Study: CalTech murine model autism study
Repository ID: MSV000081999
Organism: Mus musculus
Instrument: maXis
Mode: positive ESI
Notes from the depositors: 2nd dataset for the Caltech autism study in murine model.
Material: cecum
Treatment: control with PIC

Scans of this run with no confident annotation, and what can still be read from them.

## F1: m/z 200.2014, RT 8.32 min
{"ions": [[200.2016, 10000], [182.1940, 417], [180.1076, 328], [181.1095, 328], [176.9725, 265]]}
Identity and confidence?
Tentative composition C12H26NO+.

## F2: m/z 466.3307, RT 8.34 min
{"ions": [[466.3293, 10000, "C23H49NO6P+ (precursor)"], [294.3144, 4458, "C20H40N+"], [312.3233, 1182], [295.3188, 1117], [427.3630, 851], [464.3465, 428], [448.3146, 380], [155.0112, 367, "C3H8O5P+"], [423.2924, 292], [429.3708, 257], [131.0022, 253], [109.1011, 244, "C8H13+"], [445.3519, 240], [463.3040, 240], [149.0951, 231, "C10H13O+"], [448.3433, 231], [229.2028, 227], [428.3656, 227], [464.3095, 222], [165.0886, 218], [203.1788, 218, "C15H23+"], [95.0844, 214, "C7H11+"]]}
Annotation?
A weak lead: LPE O-18:1, C23H48NO6P, [M+H]+.

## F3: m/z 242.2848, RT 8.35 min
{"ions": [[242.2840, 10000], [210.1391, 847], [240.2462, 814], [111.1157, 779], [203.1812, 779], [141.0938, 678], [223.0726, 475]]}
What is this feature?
Tentative composition C16H36N+.

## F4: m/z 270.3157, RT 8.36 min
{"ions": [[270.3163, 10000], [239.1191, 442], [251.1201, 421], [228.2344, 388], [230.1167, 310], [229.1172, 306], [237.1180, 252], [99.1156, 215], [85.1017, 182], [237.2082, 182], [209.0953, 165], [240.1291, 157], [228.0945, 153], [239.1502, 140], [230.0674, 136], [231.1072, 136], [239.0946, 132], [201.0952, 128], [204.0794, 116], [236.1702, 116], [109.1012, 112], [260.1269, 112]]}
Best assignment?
Tentative composition C18H40N+.

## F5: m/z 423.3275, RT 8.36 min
{"ions": [[423.3271, 10000, "C29H43O2+ (precursor)"], [191.1800, 3879, "C14H23+"], [219.1392, 3347, "C14H19O2+"], [407.3302, 2864], [173.1339, 2517, "C13H17+"], [203.1789, 2435, "C15H23+"], [187.1464, 2419], [177.1647, 2169, "C13H21+"], [189.1646, 2057, "C14H21+"], [175.1495, 2032, "C13H19+"], [233.1561, 1766], [95.0862, 1516, "C7H11+"], [109.1018, 1516, "C8H13+"], [201.1656, 1508], [205.1995, 1451], [135.1175, 1362, "C10H15+"], [105.0705, 1315, "C8H9+"], [231.1709, 1218], [217.1937, 1202, "C16H25+"], [231.1380, 1145, "C15H19O2+"], [147.1164, 1089, "C11H15+"], [325.2513, 1064, "C23H33O+ (loss of C6H10O)"]]}
Annotation?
Tentative composition C29H43O2+. Possibly formed in the source.

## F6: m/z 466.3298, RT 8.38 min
{"ions": [[466.3285, 10000, "C23H49NO6P+ (precursor)"], [294.3170, 4050, "C20H40N+"], [312.3302, 922], [463.3443, 666], [464.3491, 617], [392.2898, 513, "C20H43NO4P+ (loss of C3H6O2)"], [448.3174, 513, "C23H47NO5P+ (loss of H2O)"], [189.1277, 507, "C13H17O+"], [464.3090, 385], [165.0957, 379], [84.0816, 360, "C5H10N+"], [140.0713, 354, "C7H10NO2+"], [161.1324, 318, "C12H17+"], [423.2774, 299], [449.3231, 299], [431.8878, 293], [339.2802, 287], [313.3334, 275], [295.3063, 263], [402.2654, 263], [383.2294, 232], [464.2513, 232]]}
Annotation?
Likely the lipid LPE O-18:1 (C23H48NO6P, [M+H]+).

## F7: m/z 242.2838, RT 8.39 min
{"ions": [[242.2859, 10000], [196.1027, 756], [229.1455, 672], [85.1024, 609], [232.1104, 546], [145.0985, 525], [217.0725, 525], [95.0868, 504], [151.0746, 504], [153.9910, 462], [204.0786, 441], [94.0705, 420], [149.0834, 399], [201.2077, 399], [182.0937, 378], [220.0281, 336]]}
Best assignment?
Tentative composition C16H36N+.

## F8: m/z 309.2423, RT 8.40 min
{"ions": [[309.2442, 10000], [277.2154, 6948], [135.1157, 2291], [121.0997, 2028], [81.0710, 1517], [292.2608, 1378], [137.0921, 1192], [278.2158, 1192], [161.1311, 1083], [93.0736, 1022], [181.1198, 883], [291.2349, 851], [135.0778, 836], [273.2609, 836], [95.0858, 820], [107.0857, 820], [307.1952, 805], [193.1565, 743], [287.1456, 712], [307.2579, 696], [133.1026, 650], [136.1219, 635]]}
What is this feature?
Ion formula C19H33O3+; adduct and structure open.
